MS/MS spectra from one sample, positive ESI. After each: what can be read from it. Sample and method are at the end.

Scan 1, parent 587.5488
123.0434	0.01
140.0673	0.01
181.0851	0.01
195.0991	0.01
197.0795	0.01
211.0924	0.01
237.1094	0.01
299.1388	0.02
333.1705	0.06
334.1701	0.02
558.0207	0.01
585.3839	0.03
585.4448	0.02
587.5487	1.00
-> Tentative composition C36H72N2NaO2+. This ion alone may not settle the call. Eluted at 9.6 min.

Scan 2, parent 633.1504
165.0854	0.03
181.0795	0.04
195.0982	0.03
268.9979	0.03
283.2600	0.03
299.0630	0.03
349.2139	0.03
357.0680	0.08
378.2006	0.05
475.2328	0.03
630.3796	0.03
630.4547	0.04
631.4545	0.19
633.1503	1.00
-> Reads as siloxane background ion. This scan alone may not settle the call. Eluted at 9.6 min.

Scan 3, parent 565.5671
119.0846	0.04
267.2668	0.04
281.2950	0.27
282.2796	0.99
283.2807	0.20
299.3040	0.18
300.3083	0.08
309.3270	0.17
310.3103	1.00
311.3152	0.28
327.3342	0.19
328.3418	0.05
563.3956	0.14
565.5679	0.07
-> [M+H]+ of C36H72N2O2; probably N-[2-(hexadecanoylamino)ethyl]octadecanamide, CCCCCCCCCCCCCCCCCC(=O)NCCNC(=O)CCCCCCCCCCCCCCC or a near isomer. Likely class: Fatty Acyls. Eluted at 9.7 min.
Peak formulas, by exact mass: m/z 119.0846 C9H11+; m/z 281.2950 C18H37N2+; m/z 282.2796 C18H36NO+; m/z 299.3040 C18H39N2O+; m/z 309.3270 C20H41N2+; m/z 310.3103 C20H40NO+; m/z 565.5679 C36H73N2O2+ precursor
Chance of each structure for C36H72N2O2 [M+H]+: N-[2-(hexadecanoylamino)ethyl]octadecanamide, CCCCCCCCCCCCCCCCCC(=O)NCCNC(=O)CCCCCCCCCCCCCCC, p=73%; none of these, p=27%

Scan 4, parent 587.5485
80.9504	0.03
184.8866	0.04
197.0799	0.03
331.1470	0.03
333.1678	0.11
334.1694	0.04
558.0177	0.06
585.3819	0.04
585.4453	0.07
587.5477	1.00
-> Composition C36H72N2NaO2+; not identified further. This ion alone may not settle the call. Eluted at 9.9 min.

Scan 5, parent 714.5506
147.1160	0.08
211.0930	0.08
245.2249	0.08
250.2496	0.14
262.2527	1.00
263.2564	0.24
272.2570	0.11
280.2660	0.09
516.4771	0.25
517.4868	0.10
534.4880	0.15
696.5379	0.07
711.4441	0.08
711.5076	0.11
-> A weak lead: HexCer 34:2;O3, C40H75NO9, [M+H]+. Eluted at 9.9 min.
Peak formulas, by exact mass: m/z 147.1160 C11H15+; m/z 245.2249 C18H29+; m/z 262.2527 C18H32N+; m/z 272.2570 C16H34NO2+; m/z 516.4771 C34H62NO2+; m/z 517.4868 C34H63NO2+•; m/z 534.4880 C34H64NO3+; m/z 696.5379 C40H74NO8+

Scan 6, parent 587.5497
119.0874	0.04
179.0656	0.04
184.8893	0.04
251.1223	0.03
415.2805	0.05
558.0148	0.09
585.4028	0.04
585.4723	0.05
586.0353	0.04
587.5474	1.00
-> Composition C36H72N2NaO2+; not identified further. This ion alone may not settle the call. Eluted at 9.9 min.

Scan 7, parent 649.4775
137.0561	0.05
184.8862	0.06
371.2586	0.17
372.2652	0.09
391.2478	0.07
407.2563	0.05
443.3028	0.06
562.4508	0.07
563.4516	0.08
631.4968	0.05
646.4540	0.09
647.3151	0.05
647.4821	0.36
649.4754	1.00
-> Tentative composition C35H66N2NaO7+. This ion alone may not settle the call. Eluted at 10.4 min.

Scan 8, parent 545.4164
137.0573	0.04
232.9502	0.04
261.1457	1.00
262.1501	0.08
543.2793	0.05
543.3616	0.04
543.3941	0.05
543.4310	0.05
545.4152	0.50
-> Likely formula C32H58O5 ([M+Na]+, ion C32H58NaO5+). Eluted at 10.4 min.
Peak formulas, by exact mass: m/z 137.0573 C6H10NaO2+; m/z 261.1457 C14H22NaO3+; m/z 545.4152 C32H58NaO5+ precursor
Chance of each structure for C32H58O5 [M+Na]+: CCCCCCCCCCCCCCCCCC(=O)OC1CCC(C)C23OC(C)C(CC(O)C12C)C3O (in silico), p=4%; CCCCCCCCCCCCCCCCCC(=O)OC1CCC(O)C2CC(=O)OC(C)CCCCC12 (in silico), p=3%; CCCCCCCCCCCCCCCCCOC1OC2OC3(C)CCC4C(C)CCC(C1C)C24OO3 (in silico), p=3%; none of these, p=90%

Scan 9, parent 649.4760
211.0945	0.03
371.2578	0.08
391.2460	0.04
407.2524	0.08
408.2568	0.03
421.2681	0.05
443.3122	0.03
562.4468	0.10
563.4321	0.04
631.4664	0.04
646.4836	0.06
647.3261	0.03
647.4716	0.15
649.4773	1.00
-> Composition C35H66N2NaO7+; not identified further. Likely class: Carboxylic acids and derivatives. This ion alone may not settle the call. Eluted at 10.4 min.
Peak formulas, by exact mass: m/z 211.0945 C9H16NaO4+; m/z 391.2460 C21H36NaO5+; m/z 407.2524 C20H36N2NaO5+; m/z 421.2681 C21H38N2NaO5+; m/z 562.4468 C34H60NO5+; m/z 563.4321 C34H59O6+; m/z 631.4664 C35H64N2NaO6+

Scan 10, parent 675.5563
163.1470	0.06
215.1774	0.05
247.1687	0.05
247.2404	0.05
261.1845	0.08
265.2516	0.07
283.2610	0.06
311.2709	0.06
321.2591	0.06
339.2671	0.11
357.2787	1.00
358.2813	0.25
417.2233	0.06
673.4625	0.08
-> Likely formula C42H74O6 ([M+H]+, ion C42H75O6+). Likely class: Steroids and steroid derivatives. Eluted at 10.4 min.
Peak formulas, by exact mass: m/z 163.1470 C12H19+; m/z 247.1687 C16H23O2+; m/z 247.2404 C18H31+; m/z 261.1845 C17H25O2+; m/z 265.2516 C18H33O+; m/z 339.2671 C24H35O+; m/z 357.2787 C24H37O2+
Chance of each structure for C42H74O6 [M+H]+: CCCCCCC(O)CCCCCCCCCCC(=O)OC1CCC2(C)C(CCC3C2CC(O)C2(C)C(C(C)CCC(=O)O)CCC32)C1 (in silico), p=8%; CCCCCCC(O)CCCCCCCCCCC(=O)OC1CCC2(C)C(C1)CC(O)C1C2CCC2(C)C(C(C)CCC(=O)O)CCC12 (in silico), p=6%; none of these, p=86%

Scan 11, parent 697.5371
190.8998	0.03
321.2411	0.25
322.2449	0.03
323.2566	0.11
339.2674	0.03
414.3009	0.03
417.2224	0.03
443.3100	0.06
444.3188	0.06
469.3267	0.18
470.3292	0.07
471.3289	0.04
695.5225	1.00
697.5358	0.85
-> Tentative composition C42H74NaO6+. Eluted at 10.4 min.

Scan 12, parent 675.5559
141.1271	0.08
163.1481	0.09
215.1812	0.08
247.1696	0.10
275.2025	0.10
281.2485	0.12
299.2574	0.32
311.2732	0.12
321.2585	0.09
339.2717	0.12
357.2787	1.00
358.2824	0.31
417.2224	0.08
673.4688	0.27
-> Composition C42H75O6+; not identified further. This scan alone may not settle the call. Eluted at 10.4 min.
Peak formulas, by exact mass: m/z 141.1271 C9H17O+; m/z 163.1481 C12H19+; m/z 247.1696 C16H23O2+; m/z 281.2485 C18H33O2+; m/z 299.2574 C18H35O3+; m/z 311.2732 C23H35+; m/z 321.2585 C24H33+; m/z 357.2787 C24H37O2+

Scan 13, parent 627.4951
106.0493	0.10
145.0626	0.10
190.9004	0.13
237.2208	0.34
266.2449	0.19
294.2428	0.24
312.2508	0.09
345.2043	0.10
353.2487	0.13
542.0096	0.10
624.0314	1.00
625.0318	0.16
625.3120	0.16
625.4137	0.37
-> Tentative composition C35H67N2O7+. This scan alone may not settle the call. Some main peaks are unassigned, so the spectrum may be mixed. Eluted at 10.5 min.

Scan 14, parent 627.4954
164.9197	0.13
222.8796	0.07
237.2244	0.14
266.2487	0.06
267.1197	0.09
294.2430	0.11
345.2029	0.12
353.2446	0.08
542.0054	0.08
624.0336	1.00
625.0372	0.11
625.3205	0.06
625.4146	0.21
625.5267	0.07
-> Tentative composition C35H67N2O7+. This scan alone may not settle the call. Some main peaks are unassigned, so the spectrum may be mixed. Eluted at 10.5 min.

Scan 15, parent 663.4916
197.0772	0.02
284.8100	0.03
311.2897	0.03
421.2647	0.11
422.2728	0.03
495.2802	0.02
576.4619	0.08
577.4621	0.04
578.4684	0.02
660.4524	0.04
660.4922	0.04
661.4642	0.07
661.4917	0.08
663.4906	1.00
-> Tentative composition C36H68N2NaO7+. Eluted at 10.6 min.

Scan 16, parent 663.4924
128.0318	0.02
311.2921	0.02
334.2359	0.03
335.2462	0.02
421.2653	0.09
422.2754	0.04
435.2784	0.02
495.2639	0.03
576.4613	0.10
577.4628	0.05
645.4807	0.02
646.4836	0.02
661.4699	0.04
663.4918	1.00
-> [M+Na]+ of C36H68N2O7; a weak lead is Topostin D (D640), CCCCCCCCCCCCCC(CC(=O)NCC(=O)NC(CO)C(=O)O)OC(=O)CCCCCCCCCCCC(C)C or something close to it. Likely class: Carboxylic acids and derivatives. Eluted at 10.6 min.
Peak formulas, by exact mass: m/z 128.0318 C3H7NNaO3+; m/z 421.2653 C21H38N2NaO5+; m/z 645.4807 C36H66N2NaO6+; m/z 663.4918 C36H68N2NaO7+ precursor
Chance of each structure for C36H68N2O7 [M+Na]+: CC(C)CCCCCCCCCCCC(=O)OC(CCCCCCCCCCC(C)C)CC(=O)NCC(=O)NC(CO)C(=O)O, p=30%; Topostin D (D640), CCCCCCCCCCCCCC(CC(=O)NCC(=O)NC(CO)C(=O)O)OC(=O)CCCCCCCCCCCC(C)C, p=11%; NAGlySer 15:0/16:0, CCCCCCCCCCCCCCC(=O)OC(CCCCCCCC)CCCCCCC(=O)NCC(=O)NC(CO)C(=O)O, p=4%; CC(C)CCCCCCCCCCCC(CC(=O)NCC(=O)NC(CO)C(=O)O)OC(=O)CCCCCCCCCCC(C)C (in silico), p=3%; none of these, p=52%

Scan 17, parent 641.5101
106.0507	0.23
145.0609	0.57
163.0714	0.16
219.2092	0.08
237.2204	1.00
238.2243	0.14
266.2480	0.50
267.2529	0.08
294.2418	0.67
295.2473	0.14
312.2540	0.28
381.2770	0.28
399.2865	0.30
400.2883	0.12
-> Likely formula C36H68N2O7 ([M+H]+, ion C36H69N2O7+). Likely class: Carboxylic acids and derivatives. Eluted at 10.6 min.
Peak formulas, by exact mass: m/z 106.0507 C3H8NO3+; m/z 145.0609 C5H9N2O3+; m/z 163.0714 C5H11N2O4+; m/z 219.2092 C16H27+; m/z 237.2204 C16H29O+; m/z 266.2480 C17H32NO+; m/z 294.2418 C18H32NO2+; m/z 312.2540 C18H34NO3+; m/z 399.2865 C21H39N2O5+
Chance of each structure for C36H68N2O7 [M+H]+: Topostin D (D640), CCCCCCCCCCCCCC(CC(=O)NCC(=O)NC(CO)C(=O)O)OC(=O)CCCCCCCCCCCC(C)C, p=21%; CC(C)CCCCCCCCCCCC(=O)OC(CCCCCCCCCCC(C)C)CC(=O)NCC(=O)NC(CO)C(=O)O, p=20%; NAGlySer 15:0/16:0, CCCCCCCCCCCCCCC(=O)OC(CCCCCCCC)CCCCCCC(=O)NCC(=O)NC(CO)C(=O)O, p=13%; none of these, p=46%

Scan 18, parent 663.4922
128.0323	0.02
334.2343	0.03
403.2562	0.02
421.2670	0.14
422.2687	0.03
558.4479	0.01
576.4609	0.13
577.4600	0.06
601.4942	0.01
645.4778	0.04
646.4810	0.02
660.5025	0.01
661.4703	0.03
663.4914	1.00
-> [M+Na]+ of C36H68N2O7; a weak lead is Topostin D (D640), CCCCCCCCCCCCCC(CC(=O)NCC(=O)NC(CO)C(=O)O)OC(=O)CCCCCCCCCCCC(C)C or something close to it. Likely class: Carboxylic acids and derivatives. Eluted at 10.7 min.
Peak formulas, by exact mass: m/z 128.0323 C3H7NNaO3+; m/z 334.2343 C18H33NNaO3+; m/z 403.2562 C21H36N2NaO4+; m/z 421.2670 C21H38N2NaO5+; m/z 645.4778 C36H66N2NaO6+; m/z 663.4914 C36H68N2NaO7+ precursor
Chance of each structure for C36H68N2O7 [M+Na]+: CC(C)CCCCCCCCCCCC(=O)OC(CCCCCCCCCCC(C)C)CC(=O)NCC(=O)NC(CO)C(=O)O, p=30%; Topostin D (D640), CCCCCCCCCCCCCC(CC(=O)NCC(=O)NC(CO)C(=O)O)OC(=O)CCCCCCCCCCCC(C)C, p=11%; NAGlySer 15:0/16:0, CCCCCCCCCCCCCCC(=O)OC(CCCCCCCC)CCCCCCC(=O)NCC(=O)NC(CO)C(=O)O, p=4%; CC(C)CCCCCCCCCCCC(CC(=O)NCC(=O)NC(CO)C(=O)O)OC(=O)CCCCCCCCCCC(C)C (in silico), p=3%; none of these, p=52%

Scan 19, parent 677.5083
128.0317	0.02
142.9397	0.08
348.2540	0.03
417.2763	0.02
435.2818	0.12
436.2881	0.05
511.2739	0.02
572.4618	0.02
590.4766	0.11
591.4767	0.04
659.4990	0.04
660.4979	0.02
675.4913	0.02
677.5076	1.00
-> [M+Na]+ of C37H70N2O7; a weak lead is CC(C)CCCCCCCCCCCC(=O)OC(CCCCCCCCCCCC(C)C)CC(=O)NCC(=O)NC(CO)C(=O)O or something close to it. Likely class: Carboxylic acids and derivatives. Eluted at 10.8 min.
Peak formulas, by exact mass: m/z 128.0317 C3H7NNaO3+; m/z 348.2540 C21H34NO3+; m/z 435.2818 C22H40N2NaO5+; m/z 572.4618 C34H63NNaO4+; m/z 659.4990 C37H68N2NaO6+; m/z 677.5076 C37H70N2NaO7+ precursor
Chance of each structure for C37H70N2O7 [M+Na]+: CC(C)CCCCCCCCCCCC(=O)OC(CCCCCCCCCCCC(C)C)CC(=O)NCC(=O)NC(CO)C(=O)O, p=41%; NAGlySer 15:0/17:0, CCCCCCCCCCCCCCC(=O)OC(CCCCCCCC)CCCCCCCC(=O)NCC(=O)NC(CO)C(=O)O, p=11%; CCCC(C)CCCCCCCCCC(CC(=O)NCC(=O)NC(CO)C(=O)O)OC(=O)CCCCCCCCCCCC(C)C, p=6%; none of these, p=42%

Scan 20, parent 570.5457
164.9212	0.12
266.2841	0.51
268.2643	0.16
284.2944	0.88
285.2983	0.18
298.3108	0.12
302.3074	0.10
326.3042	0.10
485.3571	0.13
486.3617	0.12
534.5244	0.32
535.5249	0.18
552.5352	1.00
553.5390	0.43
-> A weak lead: Cer 35:0;O3, C35H71NO4, [M+H]+. Eluted at 11.2 min.
Peak formulas, by exact mass: m/z 266.2841 C18H36N+; m/z 268.2643 C17H34NO+; m/z 284.2944 C18H38NO+; m/z 298.3108 C19H40NO+; m/z 326.3042 C20H40NO2+; m/z 534.5244 C35H68NO2+; m/z 552.5352 C35H70NO3+

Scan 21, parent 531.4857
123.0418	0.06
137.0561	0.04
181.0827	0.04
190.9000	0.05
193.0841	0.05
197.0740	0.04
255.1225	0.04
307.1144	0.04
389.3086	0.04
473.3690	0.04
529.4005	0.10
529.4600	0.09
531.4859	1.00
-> Composition C32H64N2NaO2+; not identified further. This ion alone may not settle the call. Eluted at 11.3 min.

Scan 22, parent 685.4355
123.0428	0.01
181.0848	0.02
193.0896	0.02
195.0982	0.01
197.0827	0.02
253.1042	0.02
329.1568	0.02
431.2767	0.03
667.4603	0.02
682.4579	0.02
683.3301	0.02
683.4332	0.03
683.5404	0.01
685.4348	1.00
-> Composition C42H63NaO4P+; not identified further. This ion alone may not settle the call. Eluted at 11.9 min.

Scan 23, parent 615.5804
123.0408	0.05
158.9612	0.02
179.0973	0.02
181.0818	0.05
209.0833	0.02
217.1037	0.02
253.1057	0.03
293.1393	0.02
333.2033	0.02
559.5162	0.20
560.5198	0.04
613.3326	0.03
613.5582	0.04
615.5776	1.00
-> Reads as inorganic or metal-containing ion. This scan alone may not settle the call. Eluted at 12.0 min.

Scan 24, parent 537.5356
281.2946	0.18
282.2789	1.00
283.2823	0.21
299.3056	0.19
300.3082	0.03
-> [M+H]+ of C34H68N2O2; a weak lead is N-[2-(hexadecanoylamino)ethyl]hexadecanamide, CCCCCCCCCCCCCCCC(=O)NCCNC(=O)CCCCCCCCCCCCCCC or something close to it. Likely class: Fatty Acyls. Eluted at 12.0 min.
Peak formulas, by exact mass: m/z 281.2946 C18H37N2+; m/z 282.2789 C18H36NO+; m/z 299.3056 C18H39N2O+
Chance of each structure for C34H68N2O2 [M+H]+: N-[2-(hexadecanoylamino)ethyl]hexadecanamide, CCCCCCCCCCCCCCCC(=O)NCCNC(=O)CCCCCCCCCCCCCCC, p=68%; none of these, p=32%

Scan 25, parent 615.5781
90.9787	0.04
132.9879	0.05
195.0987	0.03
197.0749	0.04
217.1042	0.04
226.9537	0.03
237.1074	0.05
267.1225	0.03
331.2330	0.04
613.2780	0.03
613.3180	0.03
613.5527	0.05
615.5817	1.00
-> Tentative composition C38H76N2NaO2+. This ion alone may not settle the call. Eluted at 12.3 min.

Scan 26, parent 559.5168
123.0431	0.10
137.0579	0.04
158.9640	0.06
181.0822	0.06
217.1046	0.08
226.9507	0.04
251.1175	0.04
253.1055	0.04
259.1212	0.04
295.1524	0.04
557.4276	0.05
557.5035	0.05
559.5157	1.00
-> Reads as inorganic or metal-containing ion. This scan alone may not settle the call. Eluted at 12.5 min.

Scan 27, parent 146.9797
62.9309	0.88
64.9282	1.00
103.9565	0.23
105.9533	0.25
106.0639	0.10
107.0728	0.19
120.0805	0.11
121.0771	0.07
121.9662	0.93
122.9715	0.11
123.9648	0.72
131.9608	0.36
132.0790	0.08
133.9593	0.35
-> Reads as inorganic or metal-containing ion. Eluted at 13.1 min.

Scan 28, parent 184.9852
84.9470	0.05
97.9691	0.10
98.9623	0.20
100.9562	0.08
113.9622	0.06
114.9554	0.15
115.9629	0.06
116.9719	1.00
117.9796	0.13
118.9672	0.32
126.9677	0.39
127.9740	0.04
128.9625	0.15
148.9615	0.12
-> Reads as inorganic or metal-containing ion. Eluted at 13.2 min.

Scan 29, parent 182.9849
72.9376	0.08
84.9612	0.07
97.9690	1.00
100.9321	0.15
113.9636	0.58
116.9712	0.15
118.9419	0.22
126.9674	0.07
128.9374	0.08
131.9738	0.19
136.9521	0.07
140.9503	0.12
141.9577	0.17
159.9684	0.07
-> Reads as inorganic or metal-containing ion. Eluted at 13.4 min.

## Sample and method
Sample origin: Homo sapiens
Instrument: maXis
Study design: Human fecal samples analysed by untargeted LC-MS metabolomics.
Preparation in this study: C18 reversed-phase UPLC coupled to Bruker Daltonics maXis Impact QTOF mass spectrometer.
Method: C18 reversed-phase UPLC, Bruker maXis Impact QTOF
Material: feces
Study: ONR - Human- QTOF
Repository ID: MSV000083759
